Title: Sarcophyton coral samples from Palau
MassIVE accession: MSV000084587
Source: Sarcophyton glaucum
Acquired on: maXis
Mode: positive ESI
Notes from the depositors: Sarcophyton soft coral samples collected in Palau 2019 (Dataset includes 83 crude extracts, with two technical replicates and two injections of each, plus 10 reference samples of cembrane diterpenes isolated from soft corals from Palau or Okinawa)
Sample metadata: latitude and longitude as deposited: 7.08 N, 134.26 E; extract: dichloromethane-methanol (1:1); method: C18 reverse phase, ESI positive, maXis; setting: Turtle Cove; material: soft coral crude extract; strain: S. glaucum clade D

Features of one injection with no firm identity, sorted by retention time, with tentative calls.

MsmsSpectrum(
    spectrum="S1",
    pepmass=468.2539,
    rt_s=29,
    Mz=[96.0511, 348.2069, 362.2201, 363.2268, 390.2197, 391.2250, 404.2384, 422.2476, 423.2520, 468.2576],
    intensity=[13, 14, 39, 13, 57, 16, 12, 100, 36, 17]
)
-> Mass differences fit CH2O2 to 422.2476. Ranked ion formulas (unconfirmed): C23H38N3O5S+, score 0.51. Top candidate: [M+H]+ of C23H37N3O5S. Assuming C23H38N3O5S+: peaks explained: 422.2476 C22H36N3O3S+, 390.2197 C21H32N3O2S+, 363.2268 C20H31N2O4+, 348.2069 C22H26N3O+.

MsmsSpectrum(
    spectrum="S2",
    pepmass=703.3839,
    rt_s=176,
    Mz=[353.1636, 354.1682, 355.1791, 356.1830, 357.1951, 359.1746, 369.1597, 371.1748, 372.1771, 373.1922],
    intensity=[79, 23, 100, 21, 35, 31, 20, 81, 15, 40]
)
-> Ranked ion formulas (unconfirmed): C34H59N2O11S+, score 0.13.

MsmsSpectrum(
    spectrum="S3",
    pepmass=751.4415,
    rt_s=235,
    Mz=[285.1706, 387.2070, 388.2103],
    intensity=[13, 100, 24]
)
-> Ranked ion formulas (unconfirmed): C42H64NaO10+, score 0.30.

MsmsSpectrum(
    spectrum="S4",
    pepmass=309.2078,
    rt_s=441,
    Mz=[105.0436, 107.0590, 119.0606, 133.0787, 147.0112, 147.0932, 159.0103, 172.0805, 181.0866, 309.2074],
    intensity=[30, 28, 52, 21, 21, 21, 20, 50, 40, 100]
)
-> By mass alone: 119.0606 C7H7N2+.

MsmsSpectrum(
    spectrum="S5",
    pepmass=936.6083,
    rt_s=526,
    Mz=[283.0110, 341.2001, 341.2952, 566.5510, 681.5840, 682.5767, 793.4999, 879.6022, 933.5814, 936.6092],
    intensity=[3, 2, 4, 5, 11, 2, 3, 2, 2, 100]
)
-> Not annotated.

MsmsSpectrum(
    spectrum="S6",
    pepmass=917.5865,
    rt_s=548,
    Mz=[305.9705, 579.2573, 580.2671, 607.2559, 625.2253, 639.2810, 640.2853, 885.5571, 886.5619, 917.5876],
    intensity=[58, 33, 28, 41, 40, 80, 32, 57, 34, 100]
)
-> Mass differences fit CH4O to 885.5571.

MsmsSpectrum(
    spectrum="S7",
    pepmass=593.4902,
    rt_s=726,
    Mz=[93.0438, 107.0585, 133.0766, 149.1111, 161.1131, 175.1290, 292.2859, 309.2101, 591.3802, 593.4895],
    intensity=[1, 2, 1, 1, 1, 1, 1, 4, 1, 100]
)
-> No annotation.
